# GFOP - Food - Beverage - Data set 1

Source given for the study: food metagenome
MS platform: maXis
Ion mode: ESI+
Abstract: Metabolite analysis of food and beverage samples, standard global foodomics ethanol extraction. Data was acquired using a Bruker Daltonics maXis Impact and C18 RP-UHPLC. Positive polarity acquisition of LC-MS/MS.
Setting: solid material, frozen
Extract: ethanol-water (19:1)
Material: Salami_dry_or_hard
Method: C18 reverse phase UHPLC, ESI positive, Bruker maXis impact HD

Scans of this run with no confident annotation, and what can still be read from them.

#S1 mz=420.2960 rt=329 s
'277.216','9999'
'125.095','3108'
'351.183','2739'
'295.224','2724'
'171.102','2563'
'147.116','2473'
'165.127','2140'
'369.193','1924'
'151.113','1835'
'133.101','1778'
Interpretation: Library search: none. No confident formula. Low-mass fragments fit 171.102 C9H15O3+, 133.101 C10H13+.

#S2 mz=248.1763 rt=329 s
'176.081','9999' "C9H10N3O+ (loss of C5H12)"
'129.069','7231' "C10H9+"
'190.097','6557' "C10H12N3O+ (loss of C4H10)"
'175.112','5346' "C12H15O+ (loss of C2H7N3)"
'191.105','4362' "C10H13N3O+•"
'126.068','3689'
'91.054','3398' "C7H7+"
'150.067','2656' "C7H8N3O+ (loss of C7H14)"
'133.070','2539'
'178.159','2539' "C12H20N+ (loss of C2H2N2O)"
Interpretation: Ion formula probably C14H22N3O+.

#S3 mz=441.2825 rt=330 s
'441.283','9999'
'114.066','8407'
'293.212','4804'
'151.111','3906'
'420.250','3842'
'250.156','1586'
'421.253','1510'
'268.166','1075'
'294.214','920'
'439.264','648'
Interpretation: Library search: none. No confident formula. Low-mass fragments fit 114.066 C4H8N3O+.

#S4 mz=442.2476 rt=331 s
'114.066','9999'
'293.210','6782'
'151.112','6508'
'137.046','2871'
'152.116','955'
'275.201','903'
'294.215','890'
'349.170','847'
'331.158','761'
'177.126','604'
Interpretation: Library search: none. No confident formula. Low-mass fragments fit 151.112 C10H15O+, 137.046 C5H5N4O+, 114.066 C4H8N3O+.

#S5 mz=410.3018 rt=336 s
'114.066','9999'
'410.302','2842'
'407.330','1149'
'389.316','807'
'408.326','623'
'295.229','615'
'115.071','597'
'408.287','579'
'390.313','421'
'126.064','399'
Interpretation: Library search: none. Formula candidates: C22H40N3O4+ (32% of fragment height). Top candidate: [M+H]+ of C22H39N3O4. Low-mass fragments fit 114.066 C4H8N3O+.

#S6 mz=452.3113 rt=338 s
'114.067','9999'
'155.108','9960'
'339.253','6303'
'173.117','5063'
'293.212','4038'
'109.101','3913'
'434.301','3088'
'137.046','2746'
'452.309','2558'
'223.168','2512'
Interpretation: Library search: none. No confident formula. Losses from the precursor: H2O to 434.301. Low-mass fragments fit 137.046 C5H5N4O+, 114.067 C4H8N3O+, 109.101 C8H13+.

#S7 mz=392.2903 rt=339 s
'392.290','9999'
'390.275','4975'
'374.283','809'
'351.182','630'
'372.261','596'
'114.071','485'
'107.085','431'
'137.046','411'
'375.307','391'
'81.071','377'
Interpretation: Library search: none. Formula candidates: C22H38N3O3+ (35% of fragment height). Low-mass fragments fit 137.046 C5H5N4O+, 107.085 C8H11+.

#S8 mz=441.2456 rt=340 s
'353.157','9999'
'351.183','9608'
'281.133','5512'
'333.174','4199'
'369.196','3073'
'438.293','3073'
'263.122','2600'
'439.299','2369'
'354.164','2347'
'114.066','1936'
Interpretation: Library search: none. No confident formula. Low-mass fragments fit 114.066 C4H8N3O+.

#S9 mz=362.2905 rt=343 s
'155.108','9999' "C9H15O2+"
'125.096','4892' "C8H13O+"
'155.142','4677'
'109.101','4245' "C8H13+"
'173.117','3686' "C9H17O3+"
'277.216','3337' "C18H29O2+ (loss of CH11NO3)"
'161.133','2771' "C12H17+"
'171.101','2330' "C9H15O3+"
'151.112','2120' "C10H15O+"
'81.070','1899' "C6H9+"
Interpretation: Tentatively the lipid FA 19:1;O3 (C19H36O5, [M+NH4]+).

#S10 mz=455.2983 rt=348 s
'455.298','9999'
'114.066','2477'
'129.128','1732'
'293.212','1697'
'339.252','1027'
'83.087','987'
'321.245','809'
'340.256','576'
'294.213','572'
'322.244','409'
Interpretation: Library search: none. No confident formula. Low-mass fragments fit 129.128 C8H17O+, 114.066 C4H8N3O+.

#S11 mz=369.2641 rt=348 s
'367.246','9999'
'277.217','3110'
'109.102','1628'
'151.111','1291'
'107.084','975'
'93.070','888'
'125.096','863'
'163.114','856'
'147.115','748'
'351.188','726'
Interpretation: Ion formula probably C21H37O5+.

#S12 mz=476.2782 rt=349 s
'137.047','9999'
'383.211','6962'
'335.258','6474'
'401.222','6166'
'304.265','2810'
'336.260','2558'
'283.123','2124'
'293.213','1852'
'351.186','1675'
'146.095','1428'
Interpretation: The ion is C23H43NO7P+. This scan alone may not settle the call.

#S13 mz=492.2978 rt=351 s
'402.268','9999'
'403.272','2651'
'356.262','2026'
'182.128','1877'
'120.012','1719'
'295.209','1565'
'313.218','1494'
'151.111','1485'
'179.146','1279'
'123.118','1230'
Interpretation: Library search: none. No confident formula.

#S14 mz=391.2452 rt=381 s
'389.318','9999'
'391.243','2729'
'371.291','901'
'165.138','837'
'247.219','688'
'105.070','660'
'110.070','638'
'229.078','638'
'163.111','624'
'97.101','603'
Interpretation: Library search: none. No confident formula. Low-mass fragments fit 105.070 C8H9+, 97.101 C7H13+.

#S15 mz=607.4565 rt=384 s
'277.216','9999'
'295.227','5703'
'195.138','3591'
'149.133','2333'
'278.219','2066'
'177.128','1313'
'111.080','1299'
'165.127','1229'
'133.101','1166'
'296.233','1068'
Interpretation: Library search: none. No confident formula. Low-mass fragments fit 165.127 C11H17O+, 149.133 C11H17+, 133.101 C10H13+, 111.080 C7H11O+.
